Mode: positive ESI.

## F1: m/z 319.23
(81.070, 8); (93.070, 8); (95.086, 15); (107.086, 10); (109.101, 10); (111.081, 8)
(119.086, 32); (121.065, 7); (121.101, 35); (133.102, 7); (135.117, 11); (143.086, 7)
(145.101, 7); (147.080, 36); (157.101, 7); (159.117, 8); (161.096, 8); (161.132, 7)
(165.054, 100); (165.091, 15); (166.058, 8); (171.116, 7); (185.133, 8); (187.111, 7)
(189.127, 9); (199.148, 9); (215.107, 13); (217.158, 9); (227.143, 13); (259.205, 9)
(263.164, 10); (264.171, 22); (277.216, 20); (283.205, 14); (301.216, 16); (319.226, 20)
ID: Small ions: 119.086 C9H11+, 109.101 C8H13+, 95.086 C7H11+. Elutes at 4.0 min.

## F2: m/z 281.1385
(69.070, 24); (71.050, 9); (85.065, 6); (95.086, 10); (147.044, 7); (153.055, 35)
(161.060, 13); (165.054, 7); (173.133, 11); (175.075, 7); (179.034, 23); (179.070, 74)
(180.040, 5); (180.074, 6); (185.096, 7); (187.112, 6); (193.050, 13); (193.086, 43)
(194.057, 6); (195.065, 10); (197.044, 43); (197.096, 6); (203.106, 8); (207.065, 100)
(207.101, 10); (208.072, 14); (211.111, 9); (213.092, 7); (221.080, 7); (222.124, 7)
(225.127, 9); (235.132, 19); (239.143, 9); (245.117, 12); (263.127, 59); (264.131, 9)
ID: Small ions: 173.133 C13H17+, 153.055 C8H9O3+, 69.070 C5H9+. Elutes at 4.0 min.

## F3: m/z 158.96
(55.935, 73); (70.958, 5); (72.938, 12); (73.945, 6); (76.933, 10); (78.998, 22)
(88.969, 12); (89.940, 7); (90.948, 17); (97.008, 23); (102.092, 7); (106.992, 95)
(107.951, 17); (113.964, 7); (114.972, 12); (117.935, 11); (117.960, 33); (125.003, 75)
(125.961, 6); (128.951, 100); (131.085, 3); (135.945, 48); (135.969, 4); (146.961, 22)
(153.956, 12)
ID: Reads as inorganic or metal-containing ion. Elutes at 4.0 min.

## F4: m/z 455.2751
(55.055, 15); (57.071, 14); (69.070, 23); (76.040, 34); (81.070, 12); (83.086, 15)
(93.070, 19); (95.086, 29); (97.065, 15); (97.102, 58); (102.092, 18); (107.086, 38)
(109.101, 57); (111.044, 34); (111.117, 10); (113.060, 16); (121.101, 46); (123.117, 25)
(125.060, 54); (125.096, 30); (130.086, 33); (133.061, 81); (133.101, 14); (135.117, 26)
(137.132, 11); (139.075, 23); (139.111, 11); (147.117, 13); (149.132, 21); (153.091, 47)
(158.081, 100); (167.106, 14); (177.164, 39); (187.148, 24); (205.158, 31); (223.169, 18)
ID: Small ions: 158.081 C7H12NO3+, 109.101 C8H13+, 97.102 C7H13+. Elutes at 4.1 min.

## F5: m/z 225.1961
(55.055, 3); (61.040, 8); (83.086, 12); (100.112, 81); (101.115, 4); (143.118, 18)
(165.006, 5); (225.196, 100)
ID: Small ions: 143.118 C7H15N2O+, 100.112 C6H14N+, 83.086 C6H11+. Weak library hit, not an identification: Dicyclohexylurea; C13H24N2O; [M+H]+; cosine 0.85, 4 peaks. Elutes at 4.0 min.

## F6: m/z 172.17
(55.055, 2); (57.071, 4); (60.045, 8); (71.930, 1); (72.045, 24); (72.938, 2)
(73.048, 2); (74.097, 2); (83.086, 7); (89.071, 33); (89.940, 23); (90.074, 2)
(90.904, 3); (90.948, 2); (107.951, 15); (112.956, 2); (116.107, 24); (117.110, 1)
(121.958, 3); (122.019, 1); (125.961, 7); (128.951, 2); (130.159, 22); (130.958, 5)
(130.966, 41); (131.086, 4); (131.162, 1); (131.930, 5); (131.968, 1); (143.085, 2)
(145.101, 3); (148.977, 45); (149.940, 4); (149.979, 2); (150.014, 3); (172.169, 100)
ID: Small ions: 130.159 C8H20N+, 116.107 C6H14NO+, 72.045 C3H6NO+. Elutes at 4.0 min.

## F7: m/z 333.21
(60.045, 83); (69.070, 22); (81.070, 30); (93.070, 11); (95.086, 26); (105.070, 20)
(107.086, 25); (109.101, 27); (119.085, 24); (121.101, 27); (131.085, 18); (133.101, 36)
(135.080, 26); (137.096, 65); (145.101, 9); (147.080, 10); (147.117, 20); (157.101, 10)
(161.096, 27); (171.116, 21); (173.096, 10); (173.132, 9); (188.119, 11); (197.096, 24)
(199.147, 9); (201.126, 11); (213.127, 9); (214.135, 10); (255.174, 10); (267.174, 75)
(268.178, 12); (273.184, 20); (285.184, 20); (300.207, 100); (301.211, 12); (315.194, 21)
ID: Small ions: 133.101 C10H13+, 109.101 C8H13+, 81.070 C6H9+. Elutes at 4.0 min.

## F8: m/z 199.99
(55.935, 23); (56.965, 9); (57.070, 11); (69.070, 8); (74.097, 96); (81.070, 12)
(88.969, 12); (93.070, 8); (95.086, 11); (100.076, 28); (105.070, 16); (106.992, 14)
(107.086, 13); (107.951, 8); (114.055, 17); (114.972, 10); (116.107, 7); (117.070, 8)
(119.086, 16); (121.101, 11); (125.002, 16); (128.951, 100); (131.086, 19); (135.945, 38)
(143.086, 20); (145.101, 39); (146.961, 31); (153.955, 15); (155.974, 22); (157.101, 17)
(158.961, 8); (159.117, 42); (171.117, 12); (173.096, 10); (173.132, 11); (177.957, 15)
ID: Probably not a sample metabolite as such: iron adduct ion, FeC4H13O3Cl+. Elutes at 4.0 min.

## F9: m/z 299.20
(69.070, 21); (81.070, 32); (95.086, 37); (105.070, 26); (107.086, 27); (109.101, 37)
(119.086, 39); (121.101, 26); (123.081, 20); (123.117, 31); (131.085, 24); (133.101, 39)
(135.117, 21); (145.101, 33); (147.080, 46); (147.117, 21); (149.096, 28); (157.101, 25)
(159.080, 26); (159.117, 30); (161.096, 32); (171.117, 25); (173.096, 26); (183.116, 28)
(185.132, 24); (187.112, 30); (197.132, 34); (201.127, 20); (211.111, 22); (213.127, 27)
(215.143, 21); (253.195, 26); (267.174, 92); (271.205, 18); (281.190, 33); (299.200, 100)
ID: Small ions: 147.080 C10H11O+, 133.101 C10H13+, 119.086 C9H11+. Elutes at 4.0 min.

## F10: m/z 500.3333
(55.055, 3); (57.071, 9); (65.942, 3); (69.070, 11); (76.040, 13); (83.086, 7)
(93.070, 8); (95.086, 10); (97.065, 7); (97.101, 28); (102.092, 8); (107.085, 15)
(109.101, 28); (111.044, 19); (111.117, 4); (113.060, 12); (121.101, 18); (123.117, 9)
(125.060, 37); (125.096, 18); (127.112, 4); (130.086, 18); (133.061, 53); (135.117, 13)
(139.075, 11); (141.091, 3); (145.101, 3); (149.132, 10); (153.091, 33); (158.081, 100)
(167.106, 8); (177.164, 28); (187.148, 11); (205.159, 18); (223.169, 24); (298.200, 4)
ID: Small ions: 158.081 C7H12NO3+, 125.060 C7H9O2+, 109.101 C8H13+. Elutes at 4.1 min.

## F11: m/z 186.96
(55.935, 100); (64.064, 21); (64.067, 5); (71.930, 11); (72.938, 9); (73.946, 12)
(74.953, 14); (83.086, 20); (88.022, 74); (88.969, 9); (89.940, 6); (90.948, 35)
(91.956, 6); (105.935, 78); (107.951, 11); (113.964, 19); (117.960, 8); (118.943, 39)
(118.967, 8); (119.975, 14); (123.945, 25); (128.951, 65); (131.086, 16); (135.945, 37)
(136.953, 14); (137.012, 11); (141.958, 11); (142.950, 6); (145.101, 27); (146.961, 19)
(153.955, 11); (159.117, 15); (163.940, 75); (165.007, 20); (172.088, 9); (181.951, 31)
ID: Reads as inorganic or metal-containing ion. Elutes at 4.1 min.

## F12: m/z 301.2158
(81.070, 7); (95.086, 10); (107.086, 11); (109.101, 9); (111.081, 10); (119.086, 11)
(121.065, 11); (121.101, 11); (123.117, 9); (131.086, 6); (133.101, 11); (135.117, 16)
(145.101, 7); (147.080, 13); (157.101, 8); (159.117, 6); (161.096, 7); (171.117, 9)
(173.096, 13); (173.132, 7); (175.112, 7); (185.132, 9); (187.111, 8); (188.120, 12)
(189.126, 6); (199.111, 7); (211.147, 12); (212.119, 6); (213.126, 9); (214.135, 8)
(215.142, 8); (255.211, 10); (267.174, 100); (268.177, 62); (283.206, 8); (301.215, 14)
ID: Small ions: 173.096 C12H13O+, 135.117 C10H15+, 119.086 C9H11+. Elutes at 4.0 min.

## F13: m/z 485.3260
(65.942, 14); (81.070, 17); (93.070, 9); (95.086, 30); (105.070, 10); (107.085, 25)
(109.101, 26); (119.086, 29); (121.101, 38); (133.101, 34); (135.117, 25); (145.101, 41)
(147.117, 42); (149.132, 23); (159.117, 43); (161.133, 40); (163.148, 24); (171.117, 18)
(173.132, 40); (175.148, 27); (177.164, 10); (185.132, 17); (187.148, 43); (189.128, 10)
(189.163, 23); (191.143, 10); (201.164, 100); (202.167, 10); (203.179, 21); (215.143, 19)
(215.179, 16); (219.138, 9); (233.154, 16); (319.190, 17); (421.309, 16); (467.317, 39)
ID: Small ions: 173.132 C13H17+, 159.117 C12H15+, 145.101 C11H13+. Elutes at 4.1 min.

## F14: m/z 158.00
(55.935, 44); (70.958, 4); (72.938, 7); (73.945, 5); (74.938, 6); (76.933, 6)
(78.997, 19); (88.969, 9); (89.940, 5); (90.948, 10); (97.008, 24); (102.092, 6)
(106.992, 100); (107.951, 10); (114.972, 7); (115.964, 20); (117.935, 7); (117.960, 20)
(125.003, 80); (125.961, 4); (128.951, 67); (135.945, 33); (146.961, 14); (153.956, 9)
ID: Reads as inorganic or metal-containing ion. Elutes at 4.0 min.

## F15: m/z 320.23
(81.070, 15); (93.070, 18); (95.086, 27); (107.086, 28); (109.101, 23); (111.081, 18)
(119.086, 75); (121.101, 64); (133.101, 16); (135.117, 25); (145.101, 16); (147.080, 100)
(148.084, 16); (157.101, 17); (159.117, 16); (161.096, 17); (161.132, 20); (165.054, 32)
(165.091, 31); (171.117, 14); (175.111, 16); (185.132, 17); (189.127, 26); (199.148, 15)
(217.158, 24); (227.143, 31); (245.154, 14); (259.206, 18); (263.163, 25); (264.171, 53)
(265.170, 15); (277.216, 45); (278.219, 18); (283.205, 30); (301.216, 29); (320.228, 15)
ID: Tentative composition C20H31O3+. The selected precursor is its M+1 isotope peak. Elutes at 4.0 min.

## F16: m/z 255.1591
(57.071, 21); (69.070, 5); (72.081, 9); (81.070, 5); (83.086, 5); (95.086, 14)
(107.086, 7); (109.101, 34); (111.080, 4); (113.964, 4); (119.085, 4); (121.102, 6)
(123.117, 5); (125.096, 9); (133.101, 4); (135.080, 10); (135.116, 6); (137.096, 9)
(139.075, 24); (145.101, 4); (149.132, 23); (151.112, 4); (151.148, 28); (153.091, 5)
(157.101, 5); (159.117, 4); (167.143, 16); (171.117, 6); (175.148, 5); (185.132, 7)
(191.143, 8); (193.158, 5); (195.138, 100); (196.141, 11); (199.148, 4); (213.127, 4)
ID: Small ions: 151.148 C11H19+, 149.132 C11H17+, 109.101 C8H13+. Elutes at 4.0 min.

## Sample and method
Organism or sample type: Euphorbiaceae
Mass spectrometer: Q-Exactive Plus
Preparation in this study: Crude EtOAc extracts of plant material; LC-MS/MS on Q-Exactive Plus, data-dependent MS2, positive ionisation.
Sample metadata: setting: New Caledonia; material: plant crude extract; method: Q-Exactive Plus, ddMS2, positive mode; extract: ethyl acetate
Project: New Caledonian Euphorbiaceae part2
MassIVE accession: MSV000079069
